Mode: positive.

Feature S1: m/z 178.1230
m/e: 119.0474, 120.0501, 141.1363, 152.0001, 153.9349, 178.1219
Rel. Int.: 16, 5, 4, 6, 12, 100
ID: Tentative composition C11H16NO+. It comes off at 435 s.

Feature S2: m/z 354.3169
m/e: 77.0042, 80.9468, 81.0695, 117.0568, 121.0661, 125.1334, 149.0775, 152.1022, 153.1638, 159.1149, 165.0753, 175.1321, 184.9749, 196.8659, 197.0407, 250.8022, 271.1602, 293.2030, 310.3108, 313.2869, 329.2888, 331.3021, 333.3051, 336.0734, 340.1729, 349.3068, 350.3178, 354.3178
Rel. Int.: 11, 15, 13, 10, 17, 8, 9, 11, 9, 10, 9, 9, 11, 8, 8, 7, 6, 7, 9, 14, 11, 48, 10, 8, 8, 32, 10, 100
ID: No formula scored well. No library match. It comes off at 511 s.

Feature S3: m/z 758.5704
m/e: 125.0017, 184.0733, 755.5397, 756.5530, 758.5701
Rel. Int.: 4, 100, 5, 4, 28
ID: A weak lead: PC 34:2, C42H80NO8P, [M+H]+. Confidence 0.52. It comes off at 575 s.
Peak formulas, by exact mass: 184.0733 = C5H15NO4P+ | 758.5701 = C42H81NO8P+ (precursor)

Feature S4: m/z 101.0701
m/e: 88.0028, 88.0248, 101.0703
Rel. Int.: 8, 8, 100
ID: Tentative composition C4H9N2O+. It comes off at 543 s.

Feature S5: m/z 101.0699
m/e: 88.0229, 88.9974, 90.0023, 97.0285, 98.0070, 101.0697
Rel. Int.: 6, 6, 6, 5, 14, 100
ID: Ion C4H9N2O+, likely [M+H]+ of C4H8N2O; structure open. It comes off at 554 s.

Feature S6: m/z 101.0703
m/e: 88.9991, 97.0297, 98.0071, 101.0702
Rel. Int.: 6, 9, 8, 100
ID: Tentative composition C4H9N2O+. This scan alone may not settle the call. It comes off at 539 s.

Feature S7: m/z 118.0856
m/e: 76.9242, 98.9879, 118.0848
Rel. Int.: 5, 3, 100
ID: Composition C5H12NO2+; not identified further. This scan alone may not settle the call. It comes off at 440 s.

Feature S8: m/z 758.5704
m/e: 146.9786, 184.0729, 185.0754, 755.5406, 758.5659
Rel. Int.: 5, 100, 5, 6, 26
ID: A weak lead: PC 34:2, C42H80NO8P, [M+H]+. Confidence 0.51. It comes off at 578 s.
Peak formulas, by exact mass: 184.0729 = C5H15NO4P+ | 758.5659 = C42H81NO8P+ (precursor)

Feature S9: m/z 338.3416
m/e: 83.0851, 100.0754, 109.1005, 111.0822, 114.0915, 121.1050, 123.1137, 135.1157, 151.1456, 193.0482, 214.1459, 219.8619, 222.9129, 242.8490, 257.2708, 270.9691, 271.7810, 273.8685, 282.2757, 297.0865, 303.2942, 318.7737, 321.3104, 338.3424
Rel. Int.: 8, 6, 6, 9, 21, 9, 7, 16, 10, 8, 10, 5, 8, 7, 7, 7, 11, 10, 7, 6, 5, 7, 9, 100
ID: Ion C22H44NO+, likely [M+H]+ of C22H43NO; structure open. It comes off at 562 s.

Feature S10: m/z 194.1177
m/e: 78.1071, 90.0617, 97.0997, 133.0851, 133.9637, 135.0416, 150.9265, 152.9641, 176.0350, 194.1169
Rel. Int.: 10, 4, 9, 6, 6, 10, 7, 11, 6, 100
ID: Tentative composition C11H16NO2+. It comes off at 449 s.

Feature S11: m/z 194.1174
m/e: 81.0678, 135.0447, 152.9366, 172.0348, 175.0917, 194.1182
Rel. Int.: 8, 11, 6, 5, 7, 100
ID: Composition C11H16NO2+; not identified further. It comes off at 448 s.

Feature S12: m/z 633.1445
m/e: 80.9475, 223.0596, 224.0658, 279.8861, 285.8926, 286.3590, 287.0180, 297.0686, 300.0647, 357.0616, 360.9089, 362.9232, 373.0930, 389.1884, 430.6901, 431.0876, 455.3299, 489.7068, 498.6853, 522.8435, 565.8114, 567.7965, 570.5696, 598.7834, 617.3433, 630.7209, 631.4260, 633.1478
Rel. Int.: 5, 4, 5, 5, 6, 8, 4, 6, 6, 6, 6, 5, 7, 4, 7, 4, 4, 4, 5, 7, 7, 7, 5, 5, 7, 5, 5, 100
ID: Tentative composition C27H30NaO16+. It comes off at 555 s.

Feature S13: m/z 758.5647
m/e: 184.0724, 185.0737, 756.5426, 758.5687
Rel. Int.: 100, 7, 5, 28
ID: A weak lead: PC 34:2, C42H80NO8P, [M+H]+. Confidence 0.51. It comes off at 579 s.
Peak formulas, by exact mass: 184.0724 = C5H15NO4P+ | 758.5687 = C42H81NO8P+ (precursor)

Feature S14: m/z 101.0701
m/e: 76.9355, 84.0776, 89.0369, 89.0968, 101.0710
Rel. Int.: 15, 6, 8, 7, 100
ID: Tentative composition C4H9N2O+. This scan alone may not settle the call. It comes off at 562 s.

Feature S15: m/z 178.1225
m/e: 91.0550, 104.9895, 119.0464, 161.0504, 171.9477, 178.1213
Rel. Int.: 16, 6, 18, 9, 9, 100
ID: Composition C11H16NO+; not identified further. It comes off at 502 s.

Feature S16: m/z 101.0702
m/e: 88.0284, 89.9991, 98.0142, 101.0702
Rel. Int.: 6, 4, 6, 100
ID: Tentative composition C4H9N2O+. This scan alone may not settle the call. It comes off at 543 s.

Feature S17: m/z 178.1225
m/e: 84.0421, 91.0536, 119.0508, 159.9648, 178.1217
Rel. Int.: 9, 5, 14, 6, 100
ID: Composition C11H16NO+; not identified further. This scan alone may not settle the call. It comes off at 500 s.

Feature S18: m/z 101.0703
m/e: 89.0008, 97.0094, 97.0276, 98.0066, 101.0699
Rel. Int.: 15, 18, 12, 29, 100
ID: Tentative composition C4H9N2O+. This scan alone may not settle the call. It comes off at 480 s.

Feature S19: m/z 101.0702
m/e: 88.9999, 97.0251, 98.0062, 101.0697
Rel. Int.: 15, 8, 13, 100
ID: Tentative composition C4H9N2O+. This scan alone may not settle the call. It comes off at 541 s.

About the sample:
Species: Mus musculus
MS platform: Bruker impact HD (Q-TOF)
Preparation in this study: Tissue and biofluid extracts analysed by LC-MS/MS on a Bruker impact HD Q-TOF.
Time: embryonic day 17.5
Dataset: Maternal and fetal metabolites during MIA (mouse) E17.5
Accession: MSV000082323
